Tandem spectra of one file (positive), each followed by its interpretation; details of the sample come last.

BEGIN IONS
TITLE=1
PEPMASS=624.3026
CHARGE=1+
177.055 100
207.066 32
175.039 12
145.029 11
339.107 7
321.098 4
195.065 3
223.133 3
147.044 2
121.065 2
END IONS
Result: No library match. Formula candidates: C31H46NO12+ (100% of fragment height). If right, neutral C31H42O12, [M+NH4]+. Assuming C31H46NO12+: peaks explained: 339.107 C16H19O8+, 321.098 C16H17O7+, 207.066 C11H11O4+, 177.055 C10H9O3+, 175.039 C10H7O3+, 145.029 C9H5O2+. Retention time: 175 s.

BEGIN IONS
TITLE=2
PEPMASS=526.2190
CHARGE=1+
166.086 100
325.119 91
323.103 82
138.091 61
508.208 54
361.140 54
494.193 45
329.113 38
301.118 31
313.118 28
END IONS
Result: C27H32N3O8+; most likely C27H31N3O8 as [M+H]+. No structure assigned. Likely class: Tetrapyrroles and derivatives. Confidence 0.86. Retention time: 175 s.
Annotated peaks: 138.091: C8H12NO+; 166.086: C9H12NO2+; 301.118: C16H17N2O4+; 313.118: C17H17N2O4+; 323.103: C18H15N2O4+; 325.119: C18H17N2O4+; 329.113: C17H17N2O5+; 361.140: C18H21N2O6+; 494.193: C26H28N3O7+ (loss of CH4O); 508.208: C27H30N3O7+ (loss of H2O)

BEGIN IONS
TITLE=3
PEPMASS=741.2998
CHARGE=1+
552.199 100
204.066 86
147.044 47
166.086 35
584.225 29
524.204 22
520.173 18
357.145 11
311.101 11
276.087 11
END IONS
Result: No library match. No confident formula. Retention time: 175 s.

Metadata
Organism: Cucumis melo
Mass spectrometer: Q Exactive
Material: leaf 4
Treatment: Pseudomonas 1606 and 3610 together
Project: bacterized plants
Accession: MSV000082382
